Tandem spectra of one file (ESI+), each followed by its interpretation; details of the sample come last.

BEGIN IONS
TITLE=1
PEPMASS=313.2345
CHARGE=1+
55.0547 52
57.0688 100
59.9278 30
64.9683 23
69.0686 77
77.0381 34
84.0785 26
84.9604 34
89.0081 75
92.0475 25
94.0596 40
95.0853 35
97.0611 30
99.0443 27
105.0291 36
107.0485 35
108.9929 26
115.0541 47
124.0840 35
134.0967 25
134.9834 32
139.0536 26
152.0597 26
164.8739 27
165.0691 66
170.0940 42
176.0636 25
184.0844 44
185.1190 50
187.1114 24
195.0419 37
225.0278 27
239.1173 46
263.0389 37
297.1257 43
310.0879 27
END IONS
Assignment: Small ions: 99.0443 C5H7O2+, 95.0853 C7H11+, 77.0381 C6H5+, 55.0547 C4H7+. Eluted at 11.6 min.

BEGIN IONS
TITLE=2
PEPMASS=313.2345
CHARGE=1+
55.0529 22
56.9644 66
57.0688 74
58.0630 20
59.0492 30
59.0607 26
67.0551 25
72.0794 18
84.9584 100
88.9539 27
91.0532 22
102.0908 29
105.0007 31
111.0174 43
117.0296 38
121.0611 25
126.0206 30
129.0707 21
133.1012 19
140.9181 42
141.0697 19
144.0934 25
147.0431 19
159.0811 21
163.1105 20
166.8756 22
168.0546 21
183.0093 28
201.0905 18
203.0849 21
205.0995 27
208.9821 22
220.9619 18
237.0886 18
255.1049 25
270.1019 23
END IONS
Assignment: Small ions: 59.0607 C2H7N2+, 59.0492 C3H7O+. Eluted at 11.7 min.

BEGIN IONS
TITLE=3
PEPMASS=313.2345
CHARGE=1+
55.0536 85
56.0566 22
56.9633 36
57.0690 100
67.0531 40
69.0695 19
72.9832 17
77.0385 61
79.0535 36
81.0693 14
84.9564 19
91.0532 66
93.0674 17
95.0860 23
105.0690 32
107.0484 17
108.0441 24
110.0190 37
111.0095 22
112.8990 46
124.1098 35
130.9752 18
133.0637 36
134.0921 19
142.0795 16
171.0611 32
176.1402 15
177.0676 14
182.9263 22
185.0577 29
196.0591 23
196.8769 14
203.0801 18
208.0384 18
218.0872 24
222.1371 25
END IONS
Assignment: Small ions: 108.0441 C6H6NO+, 105.0690 C8H9+, 95.0860 C7H11+, 81.0693 C6H9+, 79.0535 C6H7+, 77.0385 C6H5+, 69.0695 C5H9+, 55.0536 C4H7+. Eluted at 11.8 min.

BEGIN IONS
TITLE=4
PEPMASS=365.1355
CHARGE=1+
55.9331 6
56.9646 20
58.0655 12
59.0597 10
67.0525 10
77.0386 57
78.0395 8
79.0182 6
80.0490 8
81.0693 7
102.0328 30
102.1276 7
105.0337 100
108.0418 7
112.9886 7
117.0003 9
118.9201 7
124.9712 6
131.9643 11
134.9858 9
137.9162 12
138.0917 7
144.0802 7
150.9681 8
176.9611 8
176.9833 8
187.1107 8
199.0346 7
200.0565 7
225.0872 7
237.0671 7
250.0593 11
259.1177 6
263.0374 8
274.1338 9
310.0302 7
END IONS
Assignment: Tentative composition C20H22NaO5+. Eluted at 11.8 min.
Assigned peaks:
77.0386 = C6H5+
79.0182 = C5H3O+
81.0693 = C6H9+
105.0337 = C7H5O+
187.1107 = C13H15O+
225.0872 = C13H14NaO2+
250.0593 = C14H11NaO3+•

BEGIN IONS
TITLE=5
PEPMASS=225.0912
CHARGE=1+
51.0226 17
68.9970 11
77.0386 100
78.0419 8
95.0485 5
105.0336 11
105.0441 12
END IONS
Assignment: [M+H]+ of C15H12O2; best candidate, uncertain: Dibenzoylmethane, O=C(CC(=O)c1ccccc1)c1ccccc1. Eluted at 11.8 min.
Candidates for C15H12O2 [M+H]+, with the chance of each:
Dibenzoylmethane, O=C(CC(=O)c1ccccc1)c1ccccc1: 0.53
none of these: 0.47
Assigned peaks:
51.0226 = C4H3+
68.9970 = C3HO2+
77.0386 = C6H5+
95.0485 = C6H7O+
105.0336 = C7H5O+

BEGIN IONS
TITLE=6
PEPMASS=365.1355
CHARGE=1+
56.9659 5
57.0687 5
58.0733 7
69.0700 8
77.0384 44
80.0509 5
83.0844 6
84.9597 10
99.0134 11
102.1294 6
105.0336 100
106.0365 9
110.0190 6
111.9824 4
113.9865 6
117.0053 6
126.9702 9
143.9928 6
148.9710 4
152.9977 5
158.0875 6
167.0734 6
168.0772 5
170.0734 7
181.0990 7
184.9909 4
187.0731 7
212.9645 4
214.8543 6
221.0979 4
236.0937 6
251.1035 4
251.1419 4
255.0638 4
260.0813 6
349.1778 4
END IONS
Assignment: Tentative composition C20H22NaO5+. Eluted at 11.9 min.
Assigned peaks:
69.0700 = C5H9+
77.0384 = C6H5+
105.0336 = C7H5O+
187.0731 = C10H12NaO2+
251.1419 = C18H19O+
255.0638 = C15H11O4+

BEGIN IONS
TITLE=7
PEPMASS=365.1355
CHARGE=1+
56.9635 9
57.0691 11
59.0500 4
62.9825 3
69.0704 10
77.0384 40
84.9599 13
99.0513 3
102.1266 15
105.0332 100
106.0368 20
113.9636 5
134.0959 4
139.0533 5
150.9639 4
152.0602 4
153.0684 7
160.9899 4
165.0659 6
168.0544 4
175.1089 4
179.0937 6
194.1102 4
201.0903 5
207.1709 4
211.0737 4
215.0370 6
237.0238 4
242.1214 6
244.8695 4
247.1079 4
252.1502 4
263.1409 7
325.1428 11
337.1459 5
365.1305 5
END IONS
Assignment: Tentative composition C20H22NaO5+. Eluted at 11.9 min.
Assigned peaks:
57.0691 = C4H9+
69.0704 = C5H9+
77.0384 = C6H5+
105.0332 = C7H5O+
139.0533 = C11H7+
150.9639 = C4NaO5+
175.1089 = C10H16NaO+
201.0903 = C13H13O2+
247.1079 = C16H16NaO+
263.1409 = C17H20NaO+
325.1428 = C20H21O4+ (HNaO lost)

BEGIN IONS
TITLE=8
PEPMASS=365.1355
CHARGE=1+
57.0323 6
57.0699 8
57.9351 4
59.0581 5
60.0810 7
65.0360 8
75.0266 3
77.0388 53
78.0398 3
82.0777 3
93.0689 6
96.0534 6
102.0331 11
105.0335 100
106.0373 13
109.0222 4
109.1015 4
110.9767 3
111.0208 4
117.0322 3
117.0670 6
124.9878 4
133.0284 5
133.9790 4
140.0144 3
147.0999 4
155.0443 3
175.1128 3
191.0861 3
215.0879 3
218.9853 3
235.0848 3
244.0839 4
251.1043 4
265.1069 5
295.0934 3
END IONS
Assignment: Tentative composition C20H22NaO5+. This scan alone may not settle the call. Eluted at 12.0 min.
Assigned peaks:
57.0699 = C4H9+
77.0388 = C6H5+
93.0689 = C7H9+
105.0335 = C7H5O+
109.1015 = C8H13+
133.0284 = C8H5O2+
265.1069 = C14H17O5+

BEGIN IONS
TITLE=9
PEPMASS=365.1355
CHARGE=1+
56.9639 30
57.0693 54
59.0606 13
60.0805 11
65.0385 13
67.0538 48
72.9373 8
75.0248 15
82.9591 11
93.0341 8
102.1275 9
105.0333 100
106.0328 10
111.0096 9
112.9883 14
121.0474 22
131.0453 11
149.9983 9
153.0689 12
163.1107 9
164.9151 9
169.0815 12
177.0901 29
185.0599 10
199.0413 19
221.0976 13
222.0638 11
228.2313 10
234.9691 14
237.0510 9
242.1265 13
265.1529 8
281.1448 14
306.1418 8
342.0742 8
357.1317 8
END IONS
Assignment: Tentative composition C20H22NaO5+. Eluted at 12.0 min.
Assigned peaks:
57.0693 = C4H9+
65.0385 = C5H5+
67.0538 = C5H7+
93.0341 = C6H5O+
105.0333 = C7H5O+
153.0689 = C12H9+
163.1107 = C11H15O+
177.0901 = C11H13O2+
185.0599 = C12H9O2+
222.0638 = C13H11NaO2+•
237.0510 = C13H10NaO3+
242.1265 = C14H19NaO2+•

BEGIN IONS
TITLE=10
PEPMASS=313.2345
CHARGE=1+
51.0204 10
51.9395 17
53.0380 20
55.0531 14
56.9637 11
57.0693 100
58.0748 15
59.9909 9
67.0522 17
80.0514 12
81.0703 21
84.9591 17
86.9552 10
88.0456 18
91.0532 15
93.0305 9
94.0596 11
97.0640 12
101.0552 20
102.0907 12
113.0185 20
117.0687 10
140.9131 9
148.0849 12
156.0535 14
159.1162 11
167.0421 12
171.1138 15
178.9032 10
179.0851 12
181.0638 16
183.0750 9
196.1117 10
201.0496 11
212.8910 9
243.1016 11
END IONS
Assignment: Small ions: 81.0703 C6H9+, 57.0693 C4H9+, 53.0380 C4H5+. Eluted at 12.0 min.

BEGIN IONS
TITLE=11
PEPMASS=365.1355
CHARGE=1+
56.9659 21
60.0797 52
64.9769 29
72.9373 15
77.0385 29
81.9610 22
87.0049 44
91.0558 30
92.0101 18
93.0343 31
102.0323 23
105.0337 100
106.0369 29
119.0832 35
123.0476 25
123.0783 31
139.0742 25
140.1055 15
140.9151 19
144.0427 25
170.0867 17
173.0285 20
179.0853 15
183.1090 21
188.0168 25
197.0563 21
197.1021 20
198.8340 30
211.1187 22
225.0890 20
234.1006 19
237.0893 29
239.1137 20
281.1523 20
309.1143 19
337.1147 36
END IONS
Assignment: Tentative composition C20H22NaO5+. Much of the strong signal is not assigned to this ion. Eluted at 12.1 min.

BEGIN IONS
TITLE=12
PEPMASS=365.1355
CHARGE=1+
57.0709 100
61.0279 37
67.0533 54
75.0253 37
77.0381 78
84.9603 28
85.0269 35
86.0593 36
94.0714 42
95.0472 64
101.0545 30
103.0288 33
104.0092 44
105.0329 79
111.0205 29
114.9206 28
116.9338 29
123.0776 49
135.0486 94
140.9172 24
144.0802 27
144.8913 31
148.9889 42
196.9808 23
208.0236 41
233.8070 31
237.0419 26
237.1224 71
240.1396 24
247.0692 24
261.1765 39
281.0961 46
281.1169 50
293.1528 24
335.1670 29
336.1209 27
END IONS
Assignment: Tentative composition C20H22NaO5+. Much of the strong signal is not assigned to this ion. Eluted at 12.1 min.

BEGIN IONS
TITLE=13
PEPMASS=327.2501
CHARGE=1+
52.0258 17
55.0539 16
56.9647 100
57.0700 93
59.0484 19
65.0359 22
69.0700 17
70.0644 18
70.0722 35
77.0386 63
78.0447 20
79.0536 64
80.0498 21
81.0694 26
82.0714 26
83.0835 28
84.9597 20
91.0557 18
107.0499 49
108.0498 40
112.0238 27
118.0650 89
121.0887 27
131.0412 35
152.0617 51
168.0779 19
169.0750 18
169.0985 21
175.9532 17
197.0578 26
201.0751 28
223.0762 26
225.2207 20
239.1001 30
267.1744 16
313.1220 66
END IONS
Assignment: Small ions: 118.0650 C8H8N+, 81.0694 C6H9+, 80.0498 C5H6N+, 79.0536 C6H7+, 77.0386 C6H5+, 70.0644 C4H8N+, 69.0700 C5H9+, 59.0484 C3H7O+, 57.0700 C4H9+, 55.0539 C4H7+. Often a marker: 70.0644 (proline immonium); isomers are possible. Eluted at 12.2 min.

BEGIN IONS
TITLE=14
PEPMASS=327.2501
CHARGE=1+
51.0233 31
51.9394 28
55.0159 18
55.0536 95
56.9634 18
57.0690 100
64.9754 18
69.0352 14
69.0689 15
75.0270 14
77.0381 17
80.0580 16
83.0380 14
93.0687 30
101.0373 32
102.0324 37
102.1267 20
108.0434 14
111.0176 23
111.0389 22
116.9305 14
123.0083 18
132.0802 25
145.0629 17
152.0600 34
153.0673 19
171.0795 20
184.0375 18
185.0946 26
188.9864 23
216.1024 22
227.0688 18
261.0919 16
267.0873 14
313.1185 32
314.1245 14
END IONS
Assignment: Small ions: 132.0802 C9H10N+, 77.0381 C6H5+, 55.0536 C4H7+, 51.0233 C4H3+. Eluted at 12.2 min.

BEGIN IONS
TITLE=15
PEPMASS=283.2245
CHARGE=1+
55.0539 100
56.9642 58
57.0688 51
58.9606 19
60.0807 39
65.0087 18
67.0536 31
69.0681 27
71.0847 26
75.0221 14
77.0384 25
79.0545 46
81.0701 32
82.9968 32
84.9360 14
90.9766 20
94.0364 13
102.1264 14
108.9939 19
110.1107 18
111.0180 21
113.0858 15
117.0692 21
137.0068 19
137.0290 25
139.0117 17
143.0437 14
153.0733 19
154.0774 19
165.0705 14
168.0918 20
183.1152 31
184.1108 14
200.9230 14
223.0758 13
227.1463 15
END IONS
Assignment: Small ions: 81.0701 C6H9+, 79.0545 C6H7+, 77.0384 C6H5+, 71.0847 C5H11+, 67.0536 C5H7+, 60.0807 C3H10N+, 55.0539 C4H7+. Eluted at 12.3 min.

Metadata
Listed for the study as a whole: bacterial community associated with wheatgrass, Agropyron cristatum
Acquired on: Agilent iFunnel 6550 Q-ToF LC/MS System
Preparation in this study: Agilent Eclipse C18 column (1.8 um, 2.1x50 mm), water/acetonitrile gradient with 0.1% formic acid, 2-98% in 18 min, 0.4 mL/min; Agilent 6550 Q-ToF, positive mode MS/MS.
Study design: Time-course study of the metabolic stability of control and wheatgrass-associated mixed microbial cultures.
Run details: material: mixed microbial culture
Title: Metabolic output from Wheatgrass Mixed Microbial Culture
Tags: stability, MMC
Accession: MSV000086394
